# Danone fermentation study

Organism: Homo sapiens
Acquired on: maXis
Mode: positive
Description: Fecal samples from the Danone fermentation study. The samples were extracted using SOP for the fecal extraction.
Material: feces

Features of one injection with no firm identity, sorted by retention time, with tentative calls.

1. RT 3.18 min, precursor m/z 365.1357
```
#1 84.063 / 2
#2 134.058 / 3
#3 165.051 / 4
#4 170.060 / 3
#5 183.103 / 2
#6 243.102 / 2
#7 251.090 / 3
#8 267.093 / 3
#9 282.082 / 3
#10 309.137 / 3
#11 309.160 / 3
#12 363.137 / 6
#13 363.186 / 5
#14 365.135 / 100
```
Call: Tentative composition C20H22NaO5+. This scan alone may not settle the call.

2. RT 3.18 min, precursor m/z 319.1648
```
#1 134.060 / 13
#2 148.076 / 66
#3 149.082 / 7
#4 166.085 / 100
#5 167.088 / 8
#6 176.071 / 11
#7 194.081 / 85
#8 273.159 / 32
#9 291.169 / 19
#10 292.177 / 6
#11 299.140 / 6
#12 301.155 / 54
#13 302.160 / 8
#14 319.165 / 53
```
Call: C17H23N2O4+; most likely C17H22N2O4 as [M+H]+. No structure assigned.
Peaks: 319.165 C17H23N2O4+ (precursor); 301.155 C17H21N2O3+; 291.169 C16H23N2O3+; 273.159 C16H21N2O2+; 194.081 C10H12NO3+; 176.071 C10H10NO2+; 148.076 C9H10NO+; 134.060 C8H8NO+

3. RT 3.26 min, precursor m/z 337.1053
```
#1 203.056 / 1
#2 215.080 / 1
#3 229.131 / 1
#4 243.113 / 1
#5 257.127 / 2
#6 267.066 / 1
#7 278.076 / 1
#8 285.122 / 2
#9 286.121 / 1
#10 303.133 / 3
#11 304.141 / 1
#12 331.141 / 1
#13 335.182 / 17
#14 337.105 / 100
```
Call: Tentative composition C18H18NaO5+. This scan alone may not settle the call.

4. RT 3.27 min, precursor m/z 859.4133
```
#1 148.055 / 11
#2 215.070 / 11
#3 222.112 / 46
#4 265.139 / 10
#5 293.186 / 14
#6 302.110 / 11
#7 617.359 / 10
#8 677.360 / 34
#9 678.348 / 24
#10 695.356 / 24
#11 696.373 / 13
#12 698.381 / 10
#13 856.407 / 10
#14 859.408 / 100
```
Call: Tentative composition C46H59N4O12+. This scan alone may not settle the call.
Ranked candidates for C46H58N4O12 [M+H]+: O=C(CCc1ccc(O)c(O)c1)NCCCN(CCCCN(CCCNC(=O)CCc1ccc(O)c(O)c1)C(=O)CCc1ccc(O)c(O)c1)C(=O)CCc1ccc(O)c(O)c1, p=0.15; something else, p=0.85
Peaks: 859.408 C46H59N4O12+ (precursor); 698.381 C41H52N3O7+; 678.348 C35H52NO12+; 677.360 C42H49N2O6+; 617.359 C37H49N2O6+; 302.110 C9H20NO10+; 293.186 C16H25N2O3+; 265.139 C10H21N2O6+; 222.112 C12H16NO3+; 215.070 C13H11O3+

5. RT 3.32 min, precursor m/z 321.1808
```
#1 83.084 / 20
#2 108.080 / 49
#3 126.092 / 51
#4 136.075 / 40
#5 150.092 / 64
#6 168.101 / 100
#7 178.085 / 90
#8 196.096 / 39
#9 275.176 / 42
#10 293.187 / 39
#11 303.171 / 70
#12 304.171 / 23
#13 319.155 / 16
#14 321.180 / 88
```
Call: C17H25N2O4+; most likely C17H24N2O4 as [M+H]+. No structure assigned.
Peaks: 321.180 C17H25N2O4+ (precursor); 303.171 C17H23N2O3+; 293.187 C16H25N2O3+; 275.176 C16H23N2O2+; 196.096 C10H14NO3+; 178.085 C10H12NO2+; 150.092 C9H12NO+; 126.092 C7H12NO+; 108.080 C7H10N+

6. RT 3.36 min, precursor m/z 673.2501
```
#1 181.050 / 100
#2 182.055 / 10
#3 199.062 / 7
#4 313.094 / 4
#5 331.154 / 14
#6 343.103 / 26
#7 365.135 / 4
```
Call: C34H41O14+; most likely C34H40O14 as [M+H]+. No structure assigned. Likely class: Tannins.
Peaks: 343.103 C15H19O9+; 331.154 C19H23O5+; 313.094 C14H17O8+; 181.050 C9H9O4+

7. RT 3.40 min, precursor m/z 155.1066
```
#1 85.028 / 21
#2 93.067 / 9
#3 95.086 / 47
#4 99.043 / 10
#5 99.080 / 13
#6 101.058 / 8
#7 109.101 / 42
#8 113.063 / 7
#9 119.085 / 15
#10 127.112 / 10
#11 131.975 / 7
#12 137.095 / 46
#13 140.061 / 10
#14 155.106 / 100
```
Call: C9H15O2+; most likely C9H14O2 as [M+H]+. No structure assigned. This scan alone may not settle the call.
Ranked candidates for C9H14O2 [M+H]+: 5-pent-1-enyloxolan-2-one, CCCC=CC1CCC(=O)O1, p=0.13; 5-(3-methylbut-1-enyl)oxolan-2-one, CC(C)C=CC1CCC(=O)O1, p=0.04; something else, p=0.83
Peaks: 155.106 C9H15O2+ (precursor); 127.112 C8H15O+; 119.085 C9H11+; 109.101 C8H13+; 99.080 C6H11O+; 95.086 C7H11+; 85.028 C4H5O2+

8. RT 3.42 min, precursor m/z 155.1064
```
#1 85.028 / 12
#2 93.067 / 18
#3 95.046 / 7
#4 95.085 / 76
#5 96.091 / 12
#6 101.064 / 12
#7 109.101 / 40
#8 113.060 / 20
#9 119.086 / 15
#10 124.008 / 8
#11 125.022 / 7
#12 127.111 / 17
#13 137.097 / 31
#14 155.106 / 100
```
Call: C9H15O2+; most likely C9H14O2 as [M+H]+. No structure assigned.
Ranked candidates for C9H14O2 [M+H]+: 5-pent-1-enyloxolan-2-one, CCCC=CC1CCC(=O)O1, p=0.13; 5-(3-methylbut-1-enyl)oxolan-2-one, CC(C)C=CC1CCC(=O)O1, p=0.04; something else, p=0.83
Peaks: 155.106 C9H15O2+ (precursor); 137.097 C9H13O+; 127.111 C8H15O+; 119.086 C9H11+; 113.060 C6H9O2+; 109.101 C8H13+; 95.085 C7H11+; 85.028 C4H5O2+

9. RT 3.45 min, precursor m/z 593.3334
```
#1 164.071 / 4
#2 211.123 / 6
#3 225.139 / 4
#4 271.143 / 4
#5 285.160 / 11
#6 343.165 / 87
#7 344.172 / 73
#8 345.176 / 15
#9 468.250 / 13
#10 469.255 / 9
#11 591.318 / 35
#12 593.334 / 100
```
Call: C33H45N4O6+; most likely C33H44N4O6 as [M+H]+. No structure assigned.
Ranked candidates for C33H44N4O6 [M+H]+: CCC1=C(C)C(=O)NC1CC1=NC(=Cc2[nH]c(CC3NC(=O)C(CC)C3C)c(C)c2CCC(=O)O)C(CCC(=O)O)=C1C (in silico), p=0.12; CCC=C(C)C(Cc1[nH]c(C=C2N=C(CC3NC(=O)C(C)=C3CC)C(C)=C2CCC(=O)O)c(CCC(=O)O)c1C)NC=O, p=0.04; something else, p=0.84
Peaks: 593.334 C33H45N4O6+ (precursor); 468.250 C26H34N3O5+; 344.172 C19H24N2O4+•; 343.165 C19H23N2O4+; 285.160 C17H21N2O2+; 271.143 C16H19N2O2+; 225.139 C15H17N2+; 211.123 C14H15N2+; 164.071 C9H10NO2+

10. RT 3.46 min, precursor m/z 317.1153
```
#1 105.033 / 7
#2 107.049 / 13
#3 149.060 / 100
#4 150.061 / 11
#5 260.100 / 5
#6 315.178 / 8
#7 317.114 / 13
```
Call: C15H22ClO5+; most likely C15H21ClO5 as [M+H]+. No structure assigned. This scan alone may not settle the call.
Ranked candidates for C15H21ClO5 [M+H]+: 2-[2-[2-(2-chloroethoxy)ethoxy]ethoxy]ethyl benzoate, O=C(OCCOCCOCCOCCCl)c1ccccc1 (in silico), p=0.10; something else, p=0.90
Peaks: 317.114 C15H22ClO5+ (precursor); 149.060 C9H9O2+; 107.049 C7H7O+; 105.033 C7H5O+

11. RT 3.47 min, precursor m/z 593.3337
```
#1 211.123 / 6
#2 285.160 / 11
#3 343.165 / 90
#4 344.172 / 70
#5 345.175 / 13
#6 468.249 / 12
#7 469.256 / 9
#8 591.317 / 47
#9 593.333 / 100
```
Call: C33H45N4O6+; most likely C33H44N4O6 as [M+H]+. No structure assigned. Likely class: Tetrapyrroles and derivatives.
Ranked candidates for C33H44N4O6 [M+H]+: CCC1=C(C)C(=O)NC1CC1=NC(=Cc2[nH]c(CC3NC(=O)C(CC)C3C)c(C)c2CCC(=O)O)C(CCC(=O)O)=C1C (in silico), p=0.12; CCC=C(C)C(Cc1[nH]c(C=C2N=C(CC3NC(=O)C(C)=C3CC)C(C)=C2CCC(=O)O)c(CCC(=O)O)c1C)NC=O, p=0.04; something else, p=0.84
Peaks: 593.333 C33H45N4O6+ (precursor); 468.249 C26H34N3O5+; 344.172 C19H24N2O4+•; 343.165 C19H23N2O4+; 285.160 C17H21N2O2+; 211.123 C14H15N2+

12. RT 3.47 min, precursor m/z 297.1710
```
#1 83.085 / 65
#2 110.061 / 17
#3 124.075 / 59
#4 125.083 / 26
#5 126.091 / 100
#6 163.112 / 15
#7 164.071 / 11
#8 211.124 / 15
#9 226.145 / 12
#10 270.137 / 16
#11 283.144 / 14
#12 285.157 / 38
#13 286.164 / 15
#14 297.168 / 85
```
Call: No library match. Tentative formulas, best first: C17H21N4O+ 0.49. Low-mass fragments fit 110.061 C6H8NO+, 83.085 C6H11+.

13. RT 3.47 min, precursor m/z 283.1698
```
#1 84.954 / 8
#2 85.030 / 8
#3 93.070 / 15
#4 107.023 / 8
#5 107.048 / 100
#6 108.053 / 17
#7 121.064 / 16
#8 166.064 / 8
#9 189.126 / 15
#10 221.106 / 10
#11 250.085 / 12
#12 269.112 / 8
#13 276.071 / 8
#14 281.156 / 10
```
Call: The ion is C19H23O2+. This scan alone may not settle the call.

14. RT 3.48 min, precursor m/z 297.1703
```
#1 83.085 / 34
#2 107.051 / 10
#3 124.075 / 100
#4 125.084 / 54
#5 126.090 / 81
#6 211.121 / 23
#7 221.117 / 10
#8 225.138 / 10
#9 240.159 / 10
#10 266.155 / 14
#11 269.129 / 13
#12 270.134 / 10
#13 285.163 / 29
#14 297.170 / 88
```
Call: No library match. Tentative formulas, best first: C17H21N4O+ 0.22. Low-mass fragments fit 83.085 C6H11+.

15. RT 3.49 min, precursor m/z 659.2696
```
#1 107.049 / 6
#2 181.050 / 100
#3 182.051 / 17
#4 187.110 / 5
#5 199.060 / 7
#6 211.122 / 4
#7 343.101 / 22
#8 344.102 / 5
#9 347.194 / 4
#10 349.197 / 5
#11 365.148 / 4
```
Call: C34H43O13+; most likely C34H42O13 as [M+H]+. No structure assigned.
Ranked candidates for C34H42O13 [M+H]+: COc1cc(C(=O)OCC2OC(OC(CCc3ccc(O)cc3)CC(O)CCc3ccc(O)cc3)C(O)C(O)C2O)cc(OC)c1O (in silico), p=0.17; something else, p=0.83
Peaks: 349.197 C27H25+; 343.101 C15H19O9+; 199.060 C9H11O5+; 181.050 C9H9O4+; 107.049 C7H7O+

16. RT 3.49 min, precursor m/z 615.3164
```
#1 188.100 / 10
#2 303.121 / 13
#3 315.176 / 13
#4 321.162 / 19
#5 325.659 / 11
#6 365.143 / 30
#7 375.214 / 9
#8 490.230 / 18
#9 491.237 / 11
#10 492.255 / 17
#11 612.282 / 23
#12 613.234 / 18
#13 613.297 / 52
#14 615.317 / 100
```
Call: C33H44N4NaO6+; most likely C33H44N4O6 as [M+Na]+. No structure assigned. This scan alone may not settle the call.
Ranked candidates for C33H44N4O6 [M+Na]+: Urobilinogen, CCC1=C(C)C(Cc2[nH]c(Cc3[nH]c(CC4NC(=O)C(C)=C4CC)c(C)c3CCC(=O)O)c(CCC(=O)O)c2C)NC1=O, p=0.34; something else, p=0.66
Peaks: 615.317 C33H44N4NaO6+ (precursor); 492.255 C31H32N4O2+•; 491.237 C26H34N3NaO5+•; 490.230 C26H33N3NaO5+; 365.143 C14H22N4NaO6+; 188.100 C5H15N3NaO3+

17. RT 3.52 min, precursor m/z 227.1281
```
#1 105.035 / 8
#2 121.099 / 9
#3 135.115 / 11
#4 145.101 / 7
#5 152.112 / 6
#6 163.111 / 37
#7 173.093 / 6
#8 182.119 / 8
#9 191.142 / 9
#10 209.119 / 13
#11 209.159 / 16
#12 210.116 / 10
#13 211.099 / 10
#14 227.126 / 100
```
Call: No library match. No formula scored well. Mass differences fit CH2O2 + H2O to 163.111.

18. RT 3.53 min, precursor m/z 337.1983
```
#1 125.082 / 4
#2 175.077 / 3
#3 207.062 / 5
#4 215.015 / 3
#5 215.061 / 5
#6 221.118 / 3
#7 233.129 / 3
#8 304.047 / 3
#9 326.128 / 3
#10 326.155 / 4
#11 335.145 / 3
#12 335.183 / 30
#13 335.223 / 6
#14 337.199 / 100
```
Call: Tentative composition C15H25N6O3+. This scan alone may not settle the call.

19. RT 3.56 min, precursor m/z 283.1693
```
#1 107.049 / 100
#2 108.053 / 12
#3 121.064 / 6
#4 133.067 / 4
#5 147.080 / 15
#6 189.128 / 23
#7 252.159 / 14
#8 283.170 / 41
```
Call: C19H23O2+; most likely C19H22O2 as [M+H]+. No structure assigned. This scan alone may not settle the call.
Peaks: 283.170 C19H23O2+ (precursor); 189.128 C13H17O+; 147.080 C10H11O+; 107.049 C7H7O+

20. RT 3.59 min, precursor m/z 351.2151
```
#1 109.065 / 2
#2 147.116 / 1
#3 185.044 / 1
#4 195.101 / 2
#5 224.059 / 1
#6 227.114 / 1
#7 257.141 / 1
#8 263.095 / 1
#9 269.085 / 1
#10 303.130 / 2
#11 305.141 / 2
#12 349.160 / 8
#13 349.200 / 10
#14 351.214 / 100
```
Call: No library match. No formula scored well. Low-mass fragments fit 147.116 C11H15+, 109.065 C7H9O+.

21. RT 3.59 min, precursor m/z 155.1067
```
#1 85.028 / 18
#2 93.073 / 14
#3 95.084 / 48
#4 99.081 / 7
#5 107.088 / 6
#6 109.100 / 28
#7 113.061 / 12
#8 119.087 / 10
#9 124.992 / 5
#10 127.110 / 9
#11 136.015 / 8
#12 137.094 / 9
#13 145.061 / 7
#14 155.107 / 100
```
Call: The ion is C9H15O2+. This scan alone may not settle the call.

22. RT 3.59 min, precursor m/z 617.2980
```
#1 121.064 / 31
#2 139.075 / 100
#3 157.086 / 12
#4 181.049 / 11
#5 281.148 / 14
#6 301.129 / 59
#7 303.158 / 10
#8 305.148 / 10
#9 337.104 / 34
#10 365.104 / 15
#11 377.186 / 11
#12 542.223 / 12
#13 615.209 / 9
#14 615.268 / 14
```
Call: Tentative composition C33H45O11+. This scan alone may not settle the call.
Peaks: 303.158 C18H23O4+; 301.129 C14H21O7+; 181.049 C9H9O4+; 157.086 C8H13O3+; 139.075 C8H11O2+; 121.064 C8H9O+

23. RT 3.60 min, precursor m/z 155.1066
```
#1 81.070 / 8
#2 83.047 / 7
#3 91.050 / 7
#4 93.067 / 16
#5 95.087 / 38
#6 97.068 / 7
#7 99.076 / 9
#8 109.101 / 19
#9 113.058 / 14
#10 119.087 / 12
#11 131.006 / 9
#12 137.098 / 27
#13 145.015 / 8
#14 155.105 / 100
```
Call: The ion is C9H15O2+. This scan alone may not settle the call.

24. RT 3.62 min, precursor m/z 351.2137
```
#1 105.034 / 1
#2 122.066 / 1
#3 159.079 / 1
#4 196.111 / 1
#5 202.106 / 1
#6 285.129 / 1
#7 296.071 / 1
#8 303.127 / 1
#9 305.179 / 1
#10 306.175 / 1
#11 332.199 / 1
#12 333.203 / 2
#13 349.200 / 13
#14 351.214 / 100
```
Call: Tentative composition C18H32NaO5+. This scan alone may not settle the call.

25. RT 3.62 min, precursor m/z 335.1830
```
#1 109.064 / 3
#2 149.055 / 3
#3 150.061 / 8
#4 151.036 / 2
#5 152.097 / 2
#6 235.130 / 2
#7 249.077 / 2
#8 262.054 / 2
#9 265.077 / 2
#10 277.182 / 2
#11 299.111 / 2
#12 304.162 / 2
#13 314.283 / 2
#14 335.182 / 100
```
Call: Tentative composition C17H28NaO5+. This ion alone may not settle the call.

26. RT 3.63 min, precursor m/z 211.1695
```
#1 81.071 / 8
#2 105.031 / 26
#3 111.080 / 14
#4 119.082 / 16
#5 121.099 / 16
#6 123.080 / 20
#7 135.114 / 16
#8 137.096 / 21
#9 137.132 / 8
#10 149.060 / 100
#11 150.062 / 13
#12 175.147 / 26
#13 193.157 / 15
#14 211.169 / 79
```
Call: The ion is C13H23O2+.

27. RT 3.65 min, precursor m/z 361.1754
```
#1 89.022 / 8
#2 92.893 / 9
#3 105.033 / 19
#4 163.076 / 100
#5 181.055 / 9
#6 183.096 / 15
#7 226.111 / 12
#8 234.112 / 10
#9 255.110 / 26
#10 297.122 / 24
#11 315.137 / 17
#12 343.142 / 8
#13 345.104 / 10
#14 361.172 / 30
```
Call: Tentative composition C19H25N2O5+.
Peaks: 361.172 C19H25N2O5+ (precursor); 297.122 C17H17N2O3+; 255.110 C12H17NO5+•; 234.112 C13H16NO3+; 226.111 C14H14N2O+•; 163.076 C10H11O2+; 105.033 C7H5O+

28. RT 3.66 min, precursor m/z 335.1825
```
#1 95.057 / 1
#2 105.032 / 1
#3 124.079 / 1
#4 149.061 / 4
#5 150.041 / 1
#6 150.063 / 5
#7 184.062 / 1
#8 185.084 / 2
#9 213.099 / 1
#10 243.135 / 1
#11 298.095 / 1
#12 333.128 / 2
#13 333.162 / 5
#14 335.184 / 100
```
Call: Tentative composition C17H28NaO5+. This ion alone may not settle the call.

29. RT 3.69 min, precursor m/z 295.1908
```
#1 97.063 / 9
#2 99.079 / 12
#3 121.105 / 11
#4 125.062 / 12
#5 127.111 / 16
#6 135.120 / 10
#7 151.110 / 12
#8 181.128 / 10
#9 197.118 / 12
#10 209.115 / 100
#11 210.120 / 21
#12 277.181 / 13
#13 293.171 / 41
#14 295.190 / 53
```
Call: Tentative composition C17H27O4+.
